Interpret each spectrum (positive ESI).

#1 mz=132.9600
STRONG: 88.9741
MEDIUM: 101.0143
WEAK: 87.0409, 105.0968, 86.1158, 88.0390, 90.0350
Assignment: Likely inorganic or metal-containing ion. A better scan would help confirm this. tR 526 s.

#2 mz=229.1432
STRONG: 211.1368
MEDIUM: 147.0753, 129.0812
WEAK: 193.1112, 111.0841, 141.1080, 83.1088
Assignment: Ion formula probably C12H21O4+. A better scan would help confirm this. Much of the strong signal is not assigned to this ion. tR 526 s.

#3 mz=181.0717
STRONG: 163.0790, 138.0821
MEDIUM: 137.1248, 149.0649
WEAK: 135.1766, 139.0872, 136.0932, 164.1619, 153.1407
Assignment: The ion is C7H9N4O2+. A better scan would help confirm this. Much of the strong signal is not assigned to this ion. tR 527 s.

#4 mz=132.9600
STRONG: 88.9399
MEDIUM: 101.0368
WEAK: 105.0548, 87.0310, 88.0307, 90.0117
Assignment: Likely inorganic or metal-containing ion. A better scan would help confirm this. tR 527 s.

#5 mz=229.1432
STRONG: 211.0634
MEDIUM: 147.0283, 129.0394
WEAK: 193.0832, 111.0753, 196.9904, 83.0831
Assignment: Ion formula probably C12H21O4+. A better scan would help confirm this. Much of the strong signal is not assigned to this ion. tR 527 s.

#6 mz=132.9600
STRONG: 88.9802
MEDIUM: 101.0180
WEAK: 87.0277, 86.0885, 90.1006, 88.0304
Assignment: Likely inorganic or metal-containing ion. A better scan would help confirm this. tR 528 s.

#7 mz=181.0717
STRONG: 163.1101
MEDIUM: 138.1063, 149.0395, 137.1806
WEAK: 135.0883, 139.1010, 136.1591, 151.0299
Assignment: The ion is C7H9N4O2+. A better scan would help confirm this. Much of the strong signal is not assigned to this ion. tR 528 s.

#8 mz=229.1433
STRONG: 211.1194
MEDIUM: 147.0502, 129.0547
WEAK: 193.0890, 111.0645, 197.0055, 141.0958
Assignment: Ion formula probably C12H21O4+. A better scan would help confirm this. Much of the strong signal is not assigned to this ion. tR 528 s.

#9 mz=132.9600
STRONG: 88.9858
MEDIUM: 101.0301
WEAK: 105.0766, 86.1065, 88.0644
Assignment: Likely inorganic or metal-containing ion. A better scan would help confirm this. tR 529 s.

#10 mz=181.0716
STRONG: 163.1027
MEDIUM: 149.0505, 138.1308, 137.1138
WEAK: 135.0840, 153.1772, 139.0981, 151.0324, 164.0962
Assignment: The ion is C7H9N4O2+. A better scan would help confirm this. Much of the strong signal is not assigned to this ion. tR 529 s.

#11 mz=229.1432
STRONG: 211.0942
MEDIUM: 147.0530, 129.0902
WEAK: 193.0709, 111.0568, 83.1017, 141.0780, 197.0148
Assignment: The ion is C12H21O4+. A better scan would help confirm this. Much of the strong signal is not assigned to this ion. tR 529 s.

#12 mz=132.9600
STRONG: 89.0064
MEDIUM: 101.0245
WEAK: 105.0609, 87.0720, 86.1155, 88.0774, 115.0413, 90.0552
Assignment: Likely inorganic or metal-containing ion. A better scan would help confirm this. tR 530 s.

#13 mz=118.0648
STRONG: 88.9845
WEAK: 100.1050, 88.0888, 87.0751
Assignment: Ion formula probably C8H8N+. A better scan would help confirm this. Much of the strong signal is not assigned to this ion. tR 534 s.

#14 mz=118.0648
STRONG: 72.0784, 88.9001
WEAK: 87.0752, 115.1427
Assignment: Ion formula probably C8H8N+. A better scan would help confirm this. Much of the strong signal is not assigned to this ion. tR 535 s.

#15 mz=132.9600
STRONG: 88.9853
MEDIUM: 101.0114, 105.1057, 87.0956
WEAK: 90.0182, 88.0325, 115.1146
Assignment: Likely inorganic or metal-containing ion. A better scan would help confirm this. tR 540 s.

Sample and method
Source: Homo sapiens
Acquired on: LTQ Orbitrap Velos (Thermo Scientific)
Material: maternal plasma
Dataset: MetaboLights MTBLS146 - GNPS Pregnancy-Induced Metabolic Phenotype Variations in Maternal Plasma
